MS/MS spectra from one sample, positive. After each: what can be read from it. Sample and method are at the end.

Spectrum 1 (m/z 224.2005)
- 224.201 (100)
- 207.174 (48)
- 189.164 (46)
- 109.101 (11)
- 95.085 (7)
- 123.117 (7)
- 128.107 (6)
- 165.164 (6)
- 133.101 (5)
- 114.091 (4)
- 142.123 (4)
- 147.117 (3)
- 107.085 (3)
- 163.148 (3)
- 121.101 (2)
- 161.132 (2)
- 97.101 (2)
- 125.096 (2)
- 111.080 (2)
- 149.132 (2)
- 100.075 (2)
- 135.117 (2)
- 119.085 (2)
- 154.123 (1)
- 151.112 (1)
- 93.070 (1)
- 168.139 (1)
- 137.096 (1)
Tentatively the lipid FA 14:2 amide (C14H25NO, [M+H]+). Observed at 8.3 min.
Peaks:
m/z 95.085 C7H11+ (loss of C7H15NO)
m/z 97.101 C7H13+ (loss of C7H13NO)
m/z 100.075 C5H10NO+ (loss of C9H16)
m/z 107.085 C8H11+ (loss of C6H15NO)
m/z 109.101 C8H13+ (loss of C6H13NO)
m/z 111.080 C7H11O+ (loss of C7H15N)
m/z 114.091 C6H12NO+ (loss of C8H14)
m/z 121.101 C9H13+ (loss of C5H13NO)
m/z 123.117 C9H15+ (loss of C5H11NO)
m/z 125.096 C8H13O+ (loss of C6H13N)
m/z 128.107 C7H14NO+ (loss of C7H12)
m/z 142.123 C8H16NO+ (loss of C6H10)
m/z 147.117 C11H15+ (loss of C3H11NO)
m/z 149.132 C11H17+ (loss of C3H9NO)
m/z 161.132 C12H17+ (loss of C2H9NO)
m/z 163.148 C12H19+ (loss of C2H7NO)
m/z 165.164 C12H21+ (loss of C2H5NO)
m/z 189.164 C14H21+ (loss of H2O + NH3)
m/z 207.174 C14H23O+ (loss of NH3)
m/z 224.201 precursor

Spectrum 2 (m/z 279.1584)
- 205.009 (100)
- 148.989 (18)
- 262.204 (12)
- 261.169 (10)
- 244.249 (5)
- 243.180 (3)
The ion is C16H23O4+. A better scan would help confirm this. Much of the strong signal is not assigned to this ion. Observed at 7.6 min.

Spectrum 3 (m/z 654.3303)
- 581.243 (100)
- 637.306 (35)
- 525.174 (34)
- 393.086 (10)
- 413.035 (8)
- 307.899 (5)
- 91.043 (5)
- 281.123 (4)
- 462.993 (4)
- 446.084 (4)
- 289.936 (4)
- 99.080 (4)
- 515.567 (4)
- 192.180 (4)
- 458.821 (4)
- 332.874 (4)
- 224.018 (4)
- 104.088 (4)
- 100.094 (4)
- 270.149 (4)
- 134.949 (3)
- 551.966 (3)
Tentative composition C33H54NO8P2+. This spectrum alone may not be enough to confirm it. Observed at 7.8 min.
Peaks:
m/z 99.080 C6H11O+
m/z 393.086 C15H23O8P2+
m/z 581.243 C29H43O8P2+ (loss of C4H11N)
m/z 637.306 C33H51O8P2+ (loss of NH3)
Ranked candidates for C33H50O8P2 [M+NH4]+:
0.34 CC(C)(C)c1ccc(OP2(=O)OCC3(CO2)COP(=O)(Oc2ccc(C(C)(C)C)cc2C(C)(C)C)OC3)c(C(C)(C)C)c1
0.66 not listed

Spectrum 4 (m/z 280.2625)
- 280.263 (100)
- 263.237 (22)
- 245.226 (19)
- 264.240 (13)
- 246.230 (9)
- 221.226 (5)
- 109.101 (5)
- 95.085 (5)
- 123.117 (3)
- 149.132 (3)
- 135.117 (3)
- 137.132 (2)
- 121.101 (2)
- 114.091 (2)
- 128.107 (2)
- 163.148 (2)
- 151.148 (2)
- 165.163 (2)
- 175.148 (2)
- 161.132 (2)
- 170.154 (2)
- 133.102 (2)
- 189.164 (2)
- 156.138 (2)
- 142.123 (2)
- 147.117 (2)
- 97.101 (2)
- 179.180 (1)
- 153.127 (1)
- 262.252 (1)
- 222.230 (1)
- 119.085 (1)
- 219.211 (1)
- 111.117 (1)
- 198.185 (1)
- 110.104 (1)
Tentatively the lipid FA 18:2 amide (C18H33NO, [M+H]+). Observed at 8.3 min.
Peaks:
m/z 95.085 C7H11+ (loss of C11H23NO)
m/z 97.101 C7H13+ (loss of C11H21NO)
m/z 109.101 C8H13+ (loss of C10H21NO)
m/z 111.117 C8H15+ (loss of C10H19NO)
m/z 114.091 C6H12NO+ (loss of C12H22)
m/z 119.085 C9H11+ (loss of C9H23NO)
m/z 121.101 C9H13+ (loss of C9H21NO)
m/z 123.117 C9H15+ (loss of C9H19NO)
m/z 128.107 C7H14NO+ (loss of C11H20)
m/z 133.102 C10H13+ (loss of C8H21NO)
m/z 135.117 C10H15+ (loss of C8H19NO)
m/z 137.132 C10H17+ (loss of C8H17NO)
m/z 142.123 C8H16NO+ (loss of C10H18)
m/z 147.117 C11H15+ (loss of C7H19NO)
m/z 149.132 C11H17+ (loss of C7H17NO)
m/z 151.148 C11H19+ (loss of C7H15NO)
m/z 153.127 C10H17O+ (loss of C8H17N)
m/z 156.138 C9H18NO+ (loss of C9H16)
m/z 163.148 C12H19+ (loss of C6H15NO)
m/z 165.163 C12H21+ (loss of C6H13NO)
m/z 170.154 C10H20NO+ (loss of C8H14)
m/z 179.180 C13H23+ (loss of C5H11NO)
m/z 198.185 C12H24NO+ (loss of C6H10)
m/z 219.211 C16H27+ (loss of C2H7NO)
m/z 221.226 C16H29+ (loss of C2H5NO)
m/z 245.226 C18H29+ (loss of H2O + NH3)
m/z 262.252 C18H32N+ (loss of H2O)
m/z 263.237 C18H31O+ (loss of NH3)
m/z 280.263 precursor

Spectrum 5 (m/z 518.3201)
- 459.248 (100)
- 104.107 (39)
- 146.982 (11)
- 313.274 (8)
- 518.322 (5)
Likely the lipid LPC 16:0 (C24H50NO7P, [M+Na]+). Observed at 7.6 min.
Peaks:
m/z 104.107 C5H14NO+
m/z 146.982 C2H5NaO4P+
m/z 313.274 C19H37O3+
m/z 459.248 C21H41NaO7P+ (loss of C3H9N)
m/z 518.322 precursor

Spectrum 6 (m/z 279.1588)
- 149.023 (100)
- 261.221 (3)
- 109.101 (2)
C16H23O4+; most likely C16H22O4 as [M+H]+. No structure assigned. Likely class: Benzene and substituted derivatives. Observed at 8.3 min.
Peaks:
m/z 149.023 C8H5O3+ (loss of C8H18O)
Ranked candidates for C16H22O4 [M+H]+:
0.30 Dibutyl phthalate, CCCCOC(=O)c1ccccc1C(=O)OCCCC
0.07 Diisobutyl phthalate, CC(C)COC(=O)c1ccccc1C(=O)OCC(C)C
0.05 MEHP, CCCCC(CC)COC(=O)c1ccccc1C(=O)O
0.58 not listed

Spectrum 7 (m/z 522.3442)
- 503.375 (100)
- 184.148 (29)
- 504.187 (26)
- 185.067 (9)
Tentative composition C26H51NO7P+. The selected precursor is its M+2 isotope peak. Observed at 6.8 min.

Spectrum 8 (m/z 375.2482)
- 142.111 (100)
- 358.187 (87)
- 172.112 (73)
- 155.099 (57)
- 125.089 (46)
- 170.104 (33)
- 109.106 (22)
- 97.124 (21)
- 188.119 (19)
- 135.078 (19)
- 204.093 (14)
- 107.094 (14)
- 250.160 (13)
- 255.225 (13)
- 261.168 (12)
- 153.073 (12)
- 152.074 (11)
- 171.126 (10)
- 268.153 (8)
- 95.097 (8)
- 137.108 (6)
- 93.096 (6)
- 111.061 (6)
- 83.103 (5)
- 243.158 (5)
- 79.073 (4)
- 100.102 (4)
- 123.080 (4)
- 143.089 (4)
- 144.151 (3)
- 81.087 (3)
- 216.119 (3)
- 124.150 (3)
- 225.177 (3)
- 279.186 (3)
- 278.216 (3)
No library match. No formula scored well. Low-mass fragments fit 172.112 C12H14N+, 137.108 C8H13N2+. Observed at 7.1 min.

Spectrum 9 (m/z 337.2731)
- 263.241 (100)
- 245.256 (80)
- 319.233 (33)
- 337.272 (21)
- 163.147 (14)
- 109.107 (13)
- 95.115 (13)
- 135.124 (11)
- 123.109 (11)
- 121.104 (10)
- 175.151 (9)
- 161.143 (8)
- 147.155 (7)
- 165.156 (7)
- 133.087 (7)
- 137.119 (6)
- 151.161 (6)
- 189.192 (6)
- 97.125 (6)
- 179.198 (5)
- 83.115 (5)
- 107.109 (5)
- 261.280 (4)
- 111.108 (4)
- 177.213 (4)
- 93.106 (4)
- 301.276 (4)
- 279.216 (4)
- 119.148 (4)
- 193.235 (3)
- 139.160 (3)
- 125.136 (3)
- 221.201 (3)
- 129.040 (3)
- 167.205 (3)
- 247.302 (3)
Tentative composition C21H37O3+. Much of the strong signal is not assigned to this ion. Observed at 8.4 min.

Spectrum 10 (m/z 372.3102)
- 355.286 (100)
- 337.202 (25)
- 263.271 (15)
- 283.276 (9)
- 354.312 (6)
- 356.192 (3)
Tentative composition C21H42NO4+. Observed at 8.5 min.

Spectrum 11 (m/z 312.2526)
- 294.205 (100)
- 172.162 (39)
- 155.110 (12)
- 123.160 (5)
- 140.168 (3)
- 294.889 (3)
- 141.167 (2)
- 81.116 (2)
The ion is C18H34NO3+. A better scan would help confirm this. Much of the strong signal is not assigned to this ion. Observed at 7.1 min.

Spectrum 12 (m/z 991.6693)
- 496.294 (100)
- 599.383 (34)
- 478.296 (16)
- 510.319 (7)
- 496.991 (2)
The ion is C48H101N2O14P2+. A better scan would help confirm this. Observed at 7.6 min.
Peaks:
m/z 478.296 C30H40NO4+
m/z 496.294 C23H48NO6P2+
m/z 599.383 C29H61O8P2+

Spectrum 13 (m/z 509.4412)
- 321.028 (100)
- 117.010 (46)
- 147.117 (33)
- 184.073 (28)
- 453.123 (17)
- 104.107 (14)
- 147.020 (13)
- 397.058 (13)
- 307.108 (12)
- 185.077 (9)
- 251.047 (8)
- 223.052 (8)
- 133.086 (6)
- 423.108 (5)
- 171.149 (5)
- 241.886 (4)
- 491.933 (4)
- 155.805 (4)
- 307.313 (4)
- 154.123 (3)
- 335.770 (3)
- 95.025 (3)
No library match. No formula scored well. Low-mass fragments fit 147.117 C11H15+, 133.086 C6H13O3+, 104.107 C5H14NO+. Observed at 7.7 min.

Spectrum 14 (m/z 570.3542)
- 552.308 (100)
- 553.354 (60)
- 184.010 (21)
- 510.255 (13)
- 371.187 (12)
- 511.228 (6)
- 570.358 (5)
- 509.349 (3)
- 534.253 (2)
The ion is C30H53NO7P+. A better scan would help confirm this. Much of the strong signal is not assigned to this ion. Observed at 7.3 min.

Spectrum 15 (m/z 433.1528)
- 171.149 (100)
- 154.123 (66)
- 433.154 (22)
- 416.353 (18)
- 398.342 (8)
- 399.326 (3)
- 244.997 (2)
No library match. Ranked ion formulas (unconfirmed): C20H25N4O5S+, score 0.44; C23H22ClN6O+, score 0.11. Low-mass fragments fit 171.149 C9H19N2O+, 154.123 C9H16NO+. Observed at 7.7 min.

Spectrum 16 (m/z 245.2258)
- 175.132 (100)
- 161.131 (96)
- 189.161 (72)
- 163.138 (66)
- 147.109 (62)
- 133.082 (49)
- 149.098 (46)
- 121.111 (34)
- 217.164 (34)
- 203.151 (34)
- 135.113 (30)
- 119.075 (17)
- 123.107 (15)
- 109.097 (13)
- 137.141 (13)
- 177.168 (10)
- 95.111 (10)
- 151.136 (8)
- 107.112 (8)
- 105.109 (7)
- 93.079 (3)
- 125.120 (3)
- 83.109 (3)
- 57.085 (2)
The ion is C18H29+. Possibly formed in the source. Much of the strong signal is not assigned to this ion. Observed at 8.2 min.

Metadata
Organism or sample type: Homo sapiens
Preparation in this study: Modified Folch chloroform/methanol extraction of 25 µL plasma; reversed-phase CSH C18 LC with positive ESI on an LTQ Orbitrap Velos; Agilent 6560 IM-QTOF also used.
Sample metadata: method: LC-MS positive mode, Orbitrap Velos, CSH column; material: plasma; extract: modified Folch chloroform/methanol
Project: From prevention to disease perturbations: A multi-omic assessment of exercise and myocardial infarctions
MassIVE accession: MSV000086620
